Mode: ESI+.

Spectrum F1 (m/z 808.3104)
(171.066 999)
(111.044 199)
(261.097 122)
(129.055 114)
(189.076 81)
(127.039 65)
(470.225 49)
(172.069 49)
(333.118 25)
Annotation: Fragments with one fitting formula: 171.066 C8H11O4+, 129.055 C6H9O3+, 127.039 C6H7O3+, 111.044 C6H7O2+. Formula: undetermined. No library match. Retention 2.2 min.

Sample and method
Sample origin: Rhodococcus sp. OK269
Acquired on: Q Exactive
This injection: strain: Rhodococcus sp. OK269; material: culture supernatant; medium: R2A; method: C18 reverse phase, positive mode, Q Exactive; extract: methanol-water (1:1)
Data set: Populus trees 153 microbial isolates
Keywords: Populus tree, Plant-microbiome
